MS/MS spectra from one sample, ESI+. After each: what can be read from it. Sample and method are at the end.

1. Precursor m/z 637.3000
Very strong [>70%]: 637.3023 [C33H51O8P2+ (precursor)]. Strong [30-70%]: 581.2406 [C29H43O8P2+]. Medium [10-30%]: 525.1785 [C25H35O8P2+]. Weak [<10%]: 503.3809, 393.0838 [C15H23O8P2+], 337.0226 [C11H15O8P2+], 469.1151 [C21H27O8P2+], 377.0892, 503.2292, 433.1546, 635.2549, 321.0253, 239.0442, 521.2634.
Call: Tentative composition C33H51O8P2+. Another ion of the same compound would help confirm this. Retention 152 s.

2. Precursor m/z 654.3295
Very strong [>70%]: 637.3022 [C33H51O8P2+]. Strong [30-70%]: 581.2408 [C29H43O8P2+]. Medium [10-30%]: 654.3297 [C33H54NO8P2+ (precursor)]. Weak [<10%]: 525.1785 [C25H35O8P2+], 393.0850, 337.0228, 469.1151.
Call: Tentative composition C33H54NO8P2+. Retention 153 s.
Ranked candidates for C33H50O8P2 [M+NH4]+: CC(C)(C)c1ccc(OP2(=O)OCC3(CO2)COP(=O)(Oc2ccc(C(C)(C)C)cc2C(C)(C)C)OC3)c(C(C)(C)C)c1 38%; not listed 62%

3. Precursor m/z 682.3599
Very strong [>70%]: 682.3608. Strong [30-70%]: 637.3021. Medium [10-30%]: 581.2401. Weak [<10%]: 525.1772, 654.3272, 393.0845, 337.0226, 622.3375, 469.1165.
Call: Neutral losses: C2H7N to 637.3021. Ranked ion formulas (unconfirmed): C31H56NO15+ (95% of fragment height). Retention 153 s.

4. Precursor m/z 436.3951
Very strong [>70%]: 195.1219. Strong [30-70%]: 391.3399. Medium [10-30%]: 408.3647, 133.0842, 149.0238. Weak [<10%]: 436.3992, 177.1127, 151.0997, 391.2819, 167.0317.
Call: Neutral losses: C2H4 to 408.3647, C2H7N to 391.3399. Retention 159 s.

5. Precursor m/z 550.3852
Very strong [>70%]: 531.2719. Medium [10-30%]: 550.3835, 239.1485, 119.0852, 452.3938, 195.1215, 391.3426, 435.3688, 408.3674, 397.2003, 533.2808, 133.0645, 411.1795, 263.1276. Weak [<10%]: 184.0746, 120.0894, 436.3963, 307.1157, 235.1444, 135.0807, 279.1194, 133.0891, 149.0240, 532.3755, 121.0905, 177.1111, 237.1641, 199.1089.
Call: Tentative composition C28H57NO7P+. Retention 159 s.

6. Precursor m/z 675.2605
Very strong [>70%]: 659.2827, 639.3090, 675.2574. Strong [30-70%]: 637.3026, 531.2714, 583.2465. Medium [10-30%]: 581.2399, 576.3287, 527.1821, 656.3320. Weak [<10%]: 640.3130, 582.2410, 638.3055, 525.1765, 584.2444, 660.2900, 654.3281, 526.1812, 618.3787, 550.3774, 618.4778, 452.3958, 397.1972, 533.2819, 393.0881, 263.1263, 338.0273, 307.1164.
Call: Tentative composition C33H50KO8P2+. Much of the strong signal is not assigned to this ion. Retention 160 s.

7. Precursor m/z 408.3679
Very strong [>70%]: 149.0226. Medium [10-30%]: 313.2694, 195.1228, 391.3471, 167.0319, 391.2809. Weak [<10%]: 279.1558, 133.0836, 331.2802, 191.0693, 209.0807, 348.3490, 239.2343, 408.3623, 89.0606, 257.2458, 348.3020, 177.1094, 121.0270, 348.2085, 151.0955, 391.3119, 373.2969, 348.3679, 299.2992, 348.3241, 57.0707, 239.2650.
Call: Tentative composition C22H50NO5+. This scan alone may not settle the call. Retention 171 s.

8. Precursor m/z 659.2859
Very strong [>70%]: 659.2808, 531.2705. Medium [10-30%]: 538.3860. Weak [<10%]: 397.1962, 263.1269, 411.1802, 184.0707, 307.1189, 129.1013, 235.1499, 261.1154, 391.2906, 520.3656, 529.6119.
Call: Tentative composition C33H50NaO8P2+. Another ion of the same compound would help confirm this. Retention 172 s.

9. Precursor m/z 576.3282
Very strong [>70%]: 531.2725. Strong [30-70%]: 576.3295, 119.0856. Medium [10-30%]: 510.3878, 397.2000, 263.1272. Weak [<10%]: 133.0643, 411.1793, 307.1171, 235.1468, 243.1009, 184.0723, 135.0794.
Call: Neutral losses: C2H7N to 531.2725. Ranked ion formulas (unconfirmed): C28H51NO9P+ (91% of fragment height); C35H46NO6+ (91% of fragment height). The first would be C28H50NO9P as [M+H]+. If C28H51NO9P+: peaks explained: 531.2725 C26H44O9P+, 411.1793 C17H32O9P+, 263.1272 C15H19O4+, 133.0643 C9H9O+, 119.0856 C9H11+. Retention 174 s.

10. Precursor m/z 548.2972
Very strong [>70%]: 531.2721 [C33H39O6+]. Strong [30-70%]: 119.0856 [C9H11+]. Medium [10-30%]: 430.3871, 311.2938, 397.1996 [C24H29O5+], 263.1270 [C15H19O4+]. Weak [<10%]: 133.0643 [C9H9O+], 411.1788 [C24H27O6+], 307.1165, 548.2965 [C33H42NO6+ (precursor)], 235.1483, 381.2031, 243.1003, 135.0801, 247.1317.
Call: Ion C33H42NO6+, likely [M+NH4]+ of C33H38O6; structure open. Retention 177 s.

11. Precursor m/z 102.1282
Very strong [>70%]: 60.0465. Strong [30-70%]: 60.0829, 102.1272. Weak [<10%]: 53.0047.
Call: Tentative composition C6H16N+. Much of the strong signal is not assigned to this ion. Retention 178 s.

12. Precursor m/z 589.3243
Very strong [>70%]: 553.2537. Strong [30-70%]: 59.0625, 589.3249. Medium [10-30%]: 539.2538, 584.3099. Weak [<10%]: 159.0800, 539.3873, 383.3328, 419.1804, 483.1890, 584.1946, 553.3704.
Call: Tentative composition C35H45N2O6+. Another ion of the same compound would help confirm this. Much of the strong signal is not assigned to this ion. Retention 179 s.

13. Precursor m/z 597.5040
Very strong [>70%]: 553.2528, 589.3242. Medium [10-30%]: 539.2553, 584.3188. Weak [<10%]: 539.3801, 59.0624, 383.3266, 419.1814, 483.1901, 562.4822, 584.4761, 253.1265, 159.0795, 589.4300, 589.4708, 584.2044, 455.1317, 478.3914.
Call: Tentative composition C36H69O6+. Another ion of the same compound would help confirm this. Much of the strong signal is not assigned to this ion. Retention 179 s.

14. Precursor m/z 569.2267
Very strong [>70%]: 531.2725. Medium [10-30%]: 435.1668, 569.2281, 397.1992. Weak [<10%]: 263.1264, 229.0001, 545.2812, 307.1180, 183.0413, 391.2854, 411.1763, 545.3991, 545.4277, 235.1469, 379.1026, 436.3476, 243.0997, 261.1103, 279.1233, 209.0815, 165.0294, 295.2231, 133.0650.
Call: Tentative composition C33H38KO6+. Another ion of the same compound would help confirm this. Much of the strong signal is not assigned to this ion. Retention 185 s.

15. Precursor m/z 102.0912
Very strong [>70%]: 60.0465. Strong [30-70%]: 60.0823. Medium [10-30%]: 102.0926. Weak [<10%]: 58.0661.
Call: Tentative composition C5H12NO+. Much of the strong signal is not assigned to this ion. Retention 189 s.

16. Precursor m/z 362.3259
Very strong [>70%]: 327.2879 [C20H39O3+], 351.3058. Strong [30-70%]: 345.2989 [C20H41O4+]. Medium [10-30%]: 253.2511 [C17H33O+], 329.2421. Weak [<10%]: 362.3235 [C20H44NO4+ (precursor)], 271.2619 [C17H35O2+], 57.0720, 71.0870, 123.1158, 95.0853, 85.1022, 328.0806, 235.2412, 83.0874, 109.1014, 81.0706, 97.1011, 333.2980, 67.0560, 137.1311.
Call: Likely the lipid MG 17:0 (C20H40O4, [M+NH4]+). Retention 190 s.

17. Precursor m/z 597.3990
Very strong [>70%]: 219.1738 [C15H23O+]. Strong [30-70%]: 597.3970 [C34H53N4O5+ (precursor)]. Medium [10-30%]: 327.2872. Weak [<10%]: 341.2346, 345.2979, 580.3705, 351.3067, 359.2457, 383.3282, 383.2792, 203.1418, 383.2527, 401.2911, 163.1113.
Call: [M+NH4]+ of C34H49N3O5; best candidate, uncertain: Cn1c(=O)n(Cc2cc(C(C)(C)C)c(O)c(C(C)(C)C)c2)c(=O)n(Cc2cc(C(C)(C)C)c(O)c(C(C)(C)C)c2)c1=O. Class: Benzene and substituted derivatives. Retention 190 s.
Ranked candidates for C34H49N3O5 [M+NH4]+: Cn1c(=O)n(Cc2cc(C(C)(C)C)c(O)c(C(C)(C)C)c2)c(=O)n(Cc2cc(C(C)(C)C)c(O)c(C(C)(C)C)c2)c1=O 64%; not listed 36%

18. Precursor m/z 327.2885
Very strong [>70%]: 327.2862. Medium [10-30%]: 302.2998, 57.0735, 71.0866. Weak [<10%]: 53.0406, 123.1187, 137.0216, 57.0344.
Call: Tentative composition C20H39O3+. This scan alone may not settle the call. Retention 191 s.

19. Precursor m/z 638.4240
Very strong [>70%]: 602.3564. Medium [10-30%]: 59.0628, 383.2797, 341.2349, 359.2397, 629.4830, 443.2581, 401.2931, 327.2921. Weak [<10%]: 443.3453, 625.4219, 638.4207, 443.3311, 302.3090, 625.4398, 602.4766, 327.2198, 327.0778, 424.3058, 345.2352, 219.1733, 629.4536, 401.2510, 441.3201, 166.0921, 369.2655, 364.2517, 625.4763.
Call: Tentative composition C36H56N5O5+. Another ion of the same compound would help confirm this. Much of the strong signal is not assigned to this ion. Retention 192 s.

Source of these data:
Organism or sample type: Homo sapiens
Material: plasma
Data set: Metabolomics Workbench ST000668 - GNPS - Diet manipulation on the lipidome
